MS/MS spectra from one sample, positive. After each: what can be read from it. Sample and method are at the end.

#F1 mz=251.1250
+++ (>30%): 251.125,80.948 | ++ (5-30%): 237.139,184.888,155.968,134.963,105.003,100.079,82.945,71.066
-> Composition C12H20NaO4+; not identified further. This ion alone may not settle the call. It comes off at 3.6 min.

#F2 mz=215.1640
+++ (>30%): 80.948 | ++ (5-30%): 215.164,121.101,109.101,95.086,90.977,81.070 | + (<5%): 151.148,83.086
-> C12H23O3+; most likely C12H22O3 as [M+H]+. No structure assigned. Much of the strong signal is not assigned to this ion. It comes off at 4.1 min.

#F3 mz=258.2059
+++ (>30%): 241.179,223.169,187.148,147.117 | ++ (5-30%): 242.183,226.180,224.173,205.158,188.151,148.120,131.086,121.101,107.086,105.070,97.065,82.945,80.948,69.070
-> C14H28NO3+; most likely C14H24O3 as [M+NH4]+. No structure assigned. It comes off at 4.5 min.
Annotated peaks: 69.070 = C5H9+; 97.065 = C6H9O+; 105.070 = C8H9+; 107.086 = C8H11+; 121.101 = C9H13+; 131.086 = C10H11+; 147.117 = C11H15+; 187.148 = C14H19+; 205.158 = C14H21O+; 223.169 = C14H23O2+; 226.180 = C13H24NO2+; 241.179 = C14H25O3+
Possible structures for C14H24O3 [M+NH4]+ (probability): 5-methyl-3-(8-oxononyl)oxolan-2-one, CC(=O)CCCCCCCC1CC(C)OC1=O (15%); something else (85%)

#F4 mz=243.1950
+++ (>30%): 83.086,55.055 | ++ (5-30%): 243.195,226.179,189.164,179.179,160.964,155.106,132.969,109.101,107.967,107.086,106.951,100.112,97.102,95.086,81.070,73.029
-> C14H27O3+; most likely C14H26O3 as [M+H]+. No structure assigned. It comes off at 4.8 min.
Annotated peaks: 55.055 = C4H7+; 73.029 = C3H5O2+; 81.070 = C6H9+; 83.086 = C6H11+; 95.086 = C7H11+; 97.102 = C7H13+; 107.086 = C8H11+; 109.101 = C8H13+; 155.106 = C9H15O2+; 179.179 = C13H23+; 189.164 = C14H21+; 243.195 = precursor
Possible structures for C14H26O3 [M+H]+ (probability): 11-hydroxyundecyl prop-2-enoate, C=CC(=O)OCCCCCCCCCCCO (10%); something else (90%)

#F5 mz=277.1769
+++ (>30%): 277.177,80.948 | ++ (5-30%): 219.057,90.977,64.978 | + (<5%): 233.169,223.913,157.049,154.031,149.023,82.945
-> Best ion formula, uncertain: C15H26NaO3+. This ion alone may not settle the call. It comes off at 4.8 min.

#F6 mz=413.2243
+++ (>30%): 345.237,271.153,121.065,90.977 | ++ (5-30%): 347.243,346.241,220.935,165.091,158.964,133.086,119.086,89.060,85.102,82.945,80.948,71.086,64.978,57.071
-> Small ions: 133.086 C6H13O3+, 121.065 C8H9O+, 119.086 C9H11+, 89.060 C4H9O2+, 85.102 C6H13+. It comes off at 5.8 min.

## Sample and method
Species: Homo sapiens
Instrument: Q Exactive
Material: blood plasma
Dataset: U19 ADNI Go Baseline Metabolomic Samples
